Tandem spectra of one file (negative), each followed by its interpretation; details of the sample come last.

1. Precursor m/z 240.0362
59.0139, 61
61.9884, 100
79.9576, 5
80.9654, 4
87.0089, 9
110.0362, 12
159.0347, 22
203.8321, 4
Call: Best ion formula, uncertain: C6H10NO9-. RT 174 s. CE 77.
Fragment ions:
  m/z 87.0089 C3H3O3-
  m/z 59.0139 C2H3O2-

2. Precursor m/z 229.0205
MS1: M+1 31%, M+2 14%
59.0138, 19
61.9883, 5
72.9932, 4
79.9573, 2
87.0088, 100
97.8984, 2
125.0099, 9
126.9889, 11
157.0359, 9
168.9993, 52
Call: Losses from the precursor: C2H4O2 to 168.9993. No confident formula. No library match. RT 176 s. CE 77.

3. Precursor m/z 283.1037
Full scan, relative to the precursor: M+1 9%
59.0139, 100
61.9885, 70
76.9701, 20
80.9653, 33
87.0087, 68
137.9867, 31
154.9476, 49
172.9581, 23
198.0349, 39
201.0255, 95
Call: Fragments with one fitting formula: 87.0087 C3H3O3-, 59.0139 C2H3O2-. No confident formula. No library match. RT 181 s. CE 77.

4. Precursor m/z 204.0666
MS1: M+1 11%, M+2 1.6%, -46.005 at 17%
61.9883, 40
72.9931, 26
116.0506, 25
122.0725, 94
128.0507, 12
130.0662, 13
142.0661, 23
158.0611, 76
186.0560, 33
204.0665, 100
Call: The ion is C11H10NO3-. Class: Indoles and derivatives. RT 184 s. CE 77.
Fragment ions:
  m/z 204.0665 C11H10NO3- precursor
  m/z 186.0560 C11H8NO2- loss of H2O
  m/z 158.0611 C10H8NO- loss of CH2O2
  m/z 142.0661 C10H8N- loss of CH2O3
  m/z 130.0662 C9H8N- loss of C2H2O3
  m/z 128.0507 C9H6N- loss of C2H4O3
  m/z 116.0506 C8H6N- loss of C3H4O3
  m/z 72.9931 C2HO3-

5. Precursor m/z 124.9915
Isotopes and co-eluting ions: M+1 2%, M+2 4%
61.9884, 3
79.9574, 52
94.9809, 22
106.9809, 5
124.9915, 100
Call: [M-H]- of C2H6O4S, probably Isethionic acid, O=S(=O)(O)CCO. Class: Organic sulfonic acids and derivatives. RT 189 s. CE 77.
Structure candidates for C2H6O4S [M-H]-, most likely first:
  Isethionic acid, O=S(=O)(O)CCO (89%)
  something else (11%)
Fragment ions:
  m/z 124.9915 C2H5O4S- precursor
  m/z 106.9809 C2H3O3S- loss of H2O
  m/z 94.9809 CH3O3S- loss of CH2O

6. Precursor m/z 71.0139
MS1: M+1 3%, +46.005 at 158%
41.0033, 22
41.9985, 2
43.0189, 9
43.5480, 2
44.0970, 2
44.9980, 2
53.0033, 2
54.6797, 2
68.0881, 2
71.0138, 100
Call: The ion is C3H3O2-. May be an in-source fragment. RT 190 s. CE 77.
Fragment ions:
  m/z 71.0138 C3H3O2- precursor
  m/z 53.0033 C3HO- loss of H2O
  m/z 44.9980 CHO2- loss of C2H2
  m/z 43.0189 C2H3O- loss of CO
  m/z 41.0033 C2HO- loss of CH2O

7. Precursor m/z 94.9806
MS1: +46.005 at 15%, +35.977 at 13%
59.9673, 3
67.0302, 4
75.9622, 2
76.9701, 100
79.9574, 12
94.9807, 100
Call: Best ion formula, uncertain: CH3O3S-. May be an in-source fragment. RT 190 s. CE 77.
Fragment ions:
  m/z 94.9807 CH3O3S- precursor
  m/z 76.9701 CHO2S- loss of H2O

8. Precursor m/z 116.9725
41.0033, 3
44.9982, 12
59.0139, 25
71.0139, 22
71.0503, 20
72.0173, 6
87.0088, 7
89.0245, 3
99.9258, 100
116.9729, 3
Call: No confident formula. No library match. The spectrum may be mixed. RT 195 s. CE 77.

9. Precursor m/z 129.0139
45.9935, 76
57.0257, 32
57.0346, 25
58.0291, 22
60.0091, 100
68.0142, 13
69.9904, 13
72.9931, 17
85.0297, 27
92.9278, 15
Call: Fragments with one fitting formula: 68.0142 C3H2NO-. No confident formula. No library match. The spectrum may be mixed. RT 199 s. CE 77.

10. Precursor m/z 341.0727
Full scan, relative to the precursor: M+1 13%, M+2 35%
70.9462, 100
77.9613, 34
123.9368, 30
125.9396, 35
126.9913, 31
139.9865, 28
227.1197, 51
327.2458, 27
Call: Likely inorganic or metal-containing ion. RT 201 s. CE 77.

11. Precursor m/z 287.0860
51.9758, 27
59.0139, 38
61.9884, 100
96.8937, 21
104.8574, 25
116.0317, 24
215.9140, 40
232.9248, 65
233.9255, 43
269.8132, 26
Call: Best ion formula, uncertain: C15H15N2O2S-. This ion alone may not settle the call. Some main peaks are unassigned, so the spectrum may be mixed. The spectrum may be mixed. RT 206 s. CE 77.

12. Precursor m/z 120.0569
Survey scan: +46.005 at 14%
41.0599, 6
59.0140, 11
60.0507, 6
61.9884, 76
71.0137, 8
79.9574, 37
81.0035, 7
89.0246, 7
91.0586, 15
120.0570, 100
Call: No confident formula. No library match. RT 213 s. CE 77.

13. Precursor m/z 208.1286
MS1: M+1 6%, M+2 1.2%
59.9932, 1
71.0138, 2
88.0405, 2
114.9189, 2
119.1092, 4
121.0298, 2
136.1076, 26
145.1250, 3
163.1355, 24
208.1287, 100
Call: Fragments with one fitting formula: 88.0405 C3H6NO2-. No confident formula. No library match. RT 216 s. CE 77.

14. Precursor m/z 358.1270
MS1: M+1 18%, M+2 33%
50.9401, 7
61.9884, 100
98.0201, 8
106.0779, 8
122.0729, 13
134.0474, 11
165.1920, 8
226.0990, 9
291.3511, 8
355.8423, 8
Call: Candidate ion formulas, none certain: C15H16N7O4- 0.54. Under C15H16N7O4-: peaks explained: 226.0990 C13H12N3O-, 134.0474 C5H4N5-, 122.0729 C6H8N3-. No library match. RT 223 s. CE 77.

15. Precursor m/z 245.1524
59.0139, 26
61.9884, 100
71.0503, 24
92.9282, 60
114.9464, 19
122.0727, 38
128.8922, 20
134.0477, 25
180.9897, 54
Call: Fragments with one fitting formula: 134.0477 C5H4N5-, 122.0727 C6H8N3-, 71.0503 C4H7O-, 59.0139 C2H3O2-. Commonly read as 134.0477 (deprotonated adenine), though other structures fit. No confident formula. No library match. RT 223 s. CE 77.

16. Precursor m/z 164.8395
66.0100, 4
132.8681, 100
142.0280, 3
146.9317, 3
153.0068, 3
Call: Likely inorganic or metal-containing ion. RT 226 s. CE 77.

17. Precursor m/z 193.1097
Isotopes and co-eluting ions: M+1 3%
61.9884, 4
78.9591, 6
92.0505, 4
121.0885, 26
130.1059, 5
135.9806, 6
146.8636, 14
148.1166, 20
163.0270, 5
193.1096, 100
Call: Fragments with one fitting formula: 92.0505 C6H6N-. No confident formula. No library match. RT 233 s. CE 77.

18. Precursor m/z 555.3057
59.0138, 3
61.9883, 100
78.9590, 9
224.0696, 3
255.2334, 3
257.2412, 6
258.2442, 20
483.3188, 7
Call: Candidate ion formulas, none certain: C24H48N2O10P- 0.13. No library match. The spectrum may be mixed. RT 238 s. CE 77.

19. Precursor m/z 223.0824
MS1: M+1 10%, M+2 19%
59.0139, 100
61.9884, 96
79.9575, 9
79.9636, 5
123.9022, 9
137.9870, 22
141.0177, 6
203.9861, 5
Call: Best ion formula, uncertain: C8H15O7-. Some main peaks are unassigned, so the spectrum may be mixed. RT 247 s. CE 77.

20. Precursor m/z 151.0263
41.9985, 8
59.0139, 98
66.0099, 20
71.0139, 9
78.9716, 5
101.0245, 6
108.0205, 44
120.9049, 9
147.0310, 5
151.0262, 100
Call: The ion is C5H3N4O2-. The spectrum may be mixed. RT 251 s. CE 77.

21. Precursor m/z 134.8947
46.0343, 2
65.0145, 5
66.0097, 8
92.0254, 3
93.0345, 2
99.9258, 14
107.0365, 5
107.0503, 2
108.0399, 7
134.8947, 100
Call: No confident formula. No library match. The spectrum may be mixed. RT 257 s. CE 77.

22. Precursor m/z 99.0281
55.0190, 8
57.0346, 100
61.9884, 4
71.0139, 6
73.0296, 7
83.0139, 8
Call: Best ion formula, uncertain: C4H4NO2-. What was isolated is the M+1 isotope of that ion. The spectrum may be mixed. RT 262 s. CE 77.

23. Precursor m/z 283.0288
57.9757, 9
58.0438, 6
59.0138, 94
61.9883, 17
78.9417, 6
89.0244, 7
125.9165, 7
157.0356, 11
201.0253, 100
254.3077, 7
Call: Fragments with one fitting formula: 89.0244 C3H5O3-, 59.0138 C2H3O2-. No confident formula. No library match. The spectrum may be mixed. RT 263 s. CE 77.

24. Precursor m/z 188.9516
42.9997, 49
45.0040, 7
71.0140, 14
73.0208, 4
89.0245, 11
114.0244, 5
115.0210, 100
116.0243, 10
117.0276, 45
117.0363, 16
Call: No confident formula. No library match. The spectrum may be mixed. RT 268 s. CE 77.

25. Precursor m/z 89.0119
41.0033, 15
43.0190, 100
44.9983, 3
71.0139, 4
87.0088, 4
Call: Fragments with one fitting formula: 43.0190 C2H3O-, 41.0033 C2HO-. No confident formula. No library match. The spectrum may be mixed. RT 269 s. CE 77.

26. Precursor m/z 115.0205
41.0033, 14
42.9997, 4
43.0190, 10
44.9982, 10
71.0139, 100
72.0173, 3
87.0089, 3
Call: Fragments with one fitting formula: 43.0190 C2H3O-, 41.0033 C2HO-. No confident formula. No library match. The spectrum may be mixed. RT 272 s. CE 77.

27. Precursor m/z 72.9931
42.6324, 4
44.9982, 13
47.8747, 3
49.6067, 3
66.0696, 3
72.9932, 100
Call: The ion is C2HO3-. May be an in-source fragment. The spectrum may be mixed. RT 272 s. CE 77.

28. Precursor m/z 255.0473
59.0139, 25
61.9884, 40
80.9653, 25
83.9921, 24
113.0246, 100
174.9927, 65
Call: Probably not a sample metabolite as such: magnesium adduct ion, MgC8H11N2O6-. The spectrum may be mixed. RT 277 s. CE 77.

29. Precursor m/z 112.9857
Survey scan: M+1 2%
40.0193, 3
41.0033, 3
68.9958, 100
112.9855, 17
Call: [M-H]- of C2HF3O2, probably Trifluoroacetic acid, O=C(O)C(F)(F)F. Class: Carboxylic acids and derivatives. A better scan would help confirm this. RT 278 s. CE 77.
Structure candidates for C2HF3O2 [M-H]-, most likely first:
  Trifluoroacetic acid, O=C(O)C(F)(F)F (78%)
  something else (22%)
Fragment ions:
  m/z 112.9855 C2F3O2- precursor
  m/z 68.9958 CF3- loss of CO2

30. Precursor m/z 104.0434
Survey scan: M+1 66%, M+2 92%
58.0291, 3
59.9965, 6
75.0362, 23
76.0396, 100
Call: Best ion formula, uncertain: C4H7O3-. What was isolated is the M+1 isotope of that ion. RT 285 s. CE 77.

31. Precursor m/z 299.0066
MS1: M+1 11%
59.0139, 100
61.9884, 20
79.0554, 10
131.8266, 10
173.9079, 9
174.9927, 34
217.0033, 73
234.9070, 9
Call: Fragments with one fitting formula: 79.0554 C6H7-, 59.0139 C2H3O2-. No confident formula. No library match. RT 290 s. CE 77.

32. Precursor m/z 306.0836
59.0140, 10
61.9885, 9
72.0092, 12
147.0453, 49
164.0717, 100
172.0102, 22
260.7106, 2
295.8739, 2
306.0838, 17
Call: Candidate ion formulas, none certain: C11H16NO9- 0.84. If right, neutral C11H17NO9, [M-H]-. Under C11H16NO9-: assigned ions: 172.0102 C2H6NO8-, 164.0717 C9H10NO2-, 147.0453 C9H7O2-, 72.0092 C2H2NO2-, 59.0140 C2H3O2-. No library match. RT 301 s. CE 77.

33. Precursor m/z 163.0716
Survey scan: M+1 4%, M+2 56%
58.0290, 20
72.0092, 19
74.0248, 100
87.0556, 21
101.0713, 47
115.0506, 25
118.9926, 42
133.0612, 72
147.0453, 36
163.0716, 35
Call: Losses from the precursor: CH2O to 133.0612, C3H9NO2 to 72.0092. Fragments with one fitting formula: 74.0248 C2H4NO2-, 72.0092 C2H2NO2-. Commonly read as 74.0248 (glycinate), though other structures fit. No confident formula. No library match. RT 304 s. CE 77.

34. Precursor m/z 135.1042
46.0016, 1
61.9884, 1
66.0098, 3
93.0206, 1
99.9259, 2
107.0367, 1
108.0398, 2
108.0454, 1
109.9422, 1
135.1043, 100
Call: No confident formula. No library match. RT 304 s. CE 77.

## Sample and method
Sample origin: Mus musculus
Instrument: Thermo orbitrap exploris 240
Genotype: MBC knockout
Time: 24 h
Treatment: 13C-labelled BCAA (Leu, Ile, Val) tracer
Material: differentiated brown adipocytes
Run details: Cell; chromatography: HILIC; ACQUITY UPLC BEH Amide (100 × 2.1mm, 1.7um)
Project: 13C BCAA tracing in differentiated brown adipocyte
